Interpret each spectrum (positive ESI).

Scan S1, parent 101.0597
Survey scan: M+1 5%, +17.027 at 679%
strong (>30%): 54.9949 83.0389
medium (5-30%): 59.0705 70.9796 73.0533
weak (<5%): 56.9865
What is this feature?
Tentative composition C5H9O2+. Another ion of the same compound would help confirm this. Much of the strong signal is not assigned to this ion. Retention time: 528 s. Collision energy 35.

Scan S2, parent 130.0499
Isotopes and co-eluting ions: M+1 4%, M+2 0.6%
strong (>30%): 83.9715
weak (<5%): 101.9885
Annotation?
Tentative composition C5H8NO3+. A better scan would help confirm this. Much of the strong signal is not assigned to this ion. Retention time: 521 s. Collision energy 35.

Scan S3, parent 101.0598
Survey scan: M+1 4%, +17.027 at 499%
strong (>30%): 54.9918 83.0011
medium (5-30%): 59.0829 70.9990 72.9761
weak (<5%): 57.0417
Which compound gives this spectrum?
Tentative composition C5H9O2+. Another ion of the same compound would help confirm this. Much of the strong signal is not assigned to this ion. Retention time: 525 s. Collision energy 35.

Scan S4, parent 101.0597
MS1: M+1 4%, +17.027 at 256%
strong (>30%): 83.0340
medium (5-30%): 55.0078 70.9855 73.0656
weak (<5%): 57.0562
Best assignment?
Tentative composition C5H9O2+. Another ion of the same compound would help confirm this. Much of the strong signal is not assigned to this ion. Retention time: 516 s. Collision energy 35.

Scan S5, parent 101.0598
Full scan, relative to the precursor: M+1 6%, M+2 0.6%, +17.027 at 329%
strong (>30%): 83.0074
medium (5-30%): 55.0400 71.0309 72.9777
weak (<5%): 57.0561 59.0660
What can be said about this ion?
Tentative composition C5H9O2+. Much of the strong signal is not assigned to this ion. Retention time: 520 s. Collision energy 35.

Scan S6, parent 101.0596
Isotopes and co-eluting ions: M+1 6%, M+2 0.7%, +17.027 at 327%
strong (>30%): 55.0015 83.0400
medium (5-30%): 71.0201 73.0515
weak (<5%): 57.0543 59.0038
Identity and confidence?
Tentative composition C5H9O2+. Another ion of the same compound would help confirm this. Much of the strong signal is not assigned to this ion. Retention time: 522 s. Collision energy 35.

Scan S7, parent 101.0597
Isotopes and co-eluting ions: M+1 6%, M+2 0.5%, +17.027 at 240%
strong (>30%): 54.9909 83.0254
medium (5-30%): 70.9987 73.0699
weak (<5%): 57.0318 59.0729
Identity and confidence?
Tentative composition C5H9O2+. Much of the strong signal is not assigned to this ion. Retention time: 504 s. Collision energy 35.

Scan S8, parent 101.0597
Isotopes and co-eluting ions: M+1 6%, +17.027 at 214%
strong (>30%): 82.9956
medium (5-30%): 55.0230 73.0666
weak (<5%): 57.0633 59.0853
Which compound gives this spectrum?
Tentative composition C5H9O2+. A better scan would help confirm this. Much of the strong signal is not assigned to this ion. Retention time: 506 s. Collision energy 35.

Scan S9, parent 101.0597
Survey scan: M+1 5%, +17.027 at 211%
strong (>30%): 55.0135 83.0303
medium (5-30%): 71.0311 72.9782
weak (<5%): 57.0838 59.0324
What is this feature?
Tentative composition C5H9O2+. Another ion of the same compound would help confirm this. Much of the strong signal is not assigned to this ion. Retention time: 512 s. Collision energy 35.

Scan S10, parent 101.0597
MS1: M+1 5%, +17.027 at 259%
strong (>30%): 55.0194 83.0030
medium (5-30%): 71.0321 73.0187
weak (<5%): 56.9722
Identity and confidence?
Ion formula C5H9O2+; adduct and structure open. Another ion of the same compound would help confirm this. Much of the strong signal is not assigned to this ion. Retention time: 508 s. Collision energy 35.

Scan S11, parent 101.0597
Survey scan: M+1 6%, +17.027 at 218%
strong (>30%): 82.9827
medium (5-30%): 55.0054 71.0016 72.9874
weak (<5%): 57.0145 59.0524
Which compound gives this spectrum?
Tentative composition C5H9O2+. Another ion of the same compound would help confirm this. Much of the strong signal is not assigned to this ion. Retention time: 514 s. Collision energy 35.

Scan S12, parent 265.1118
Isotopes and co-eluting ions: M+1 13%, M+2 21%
strong (>30%): 122.0753 [C3H12N3S+] 144.1428 149.0969 [C10H13O+]
medium (5-30%): 234.0548 247.0594
weak (<5%): 150.1703 156.0110 207.1766 219.0326 248.1037
What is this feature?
Tentatively Thiamine, Cc1ncc(C[n+]2csc(CCO)c2C)c(N)n1 (C12H17N4OS, [M]+). Confidence 0.54. Retention time: 510 s. Collision energy 35.
Candidates for C12H17N4OS [M]+, with the chance of each: 0.54 Thiamine, Cc1ncc(C[n+]2csc(CCO)c2C)c(N)n1; 0.06 Cc1nc(N)cc(C[n+]2csc(CCO)c2C)n1; 0.40 not listed

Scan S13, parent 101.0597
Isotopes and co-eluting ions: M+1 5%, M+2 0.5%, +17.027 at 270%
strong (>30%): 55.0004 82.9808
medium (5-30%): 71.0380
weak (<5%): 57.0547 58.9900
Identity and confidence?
Tentative composition C5H9O2+. Another ion of the same compound would help confirm this. Much of the strong signal is not assigned to this ion. Retention time: 518 s. Collision energy 35.

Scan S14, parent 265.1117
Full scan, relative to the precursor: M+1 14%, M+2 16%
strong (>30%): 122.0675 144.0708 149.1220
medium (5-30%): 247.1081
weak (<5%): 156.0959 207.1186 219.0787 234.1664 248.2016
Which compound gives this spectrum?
Tentative composition C12H17N4OS+. Much of the strong signal is not assigned to this ion. Retention time: 516 s. Collision energy 35.

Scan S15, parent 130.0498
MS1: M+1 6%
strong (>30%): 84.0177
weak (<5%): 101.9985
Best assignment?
Tentative composition C5H8NO3+. A better scan would help confirm this. Much of the strong signal is not assigned to this ion. Retention time: 523 s. Collision energy 35.

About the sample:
Listed for the study as a whole: Physcomitrium patens, blank sample
Mass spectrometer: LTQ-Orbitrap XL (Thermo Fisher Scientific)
This injection: strain: Gransden; treatment: 34S treatment; organism: Physcomitrium patens
Data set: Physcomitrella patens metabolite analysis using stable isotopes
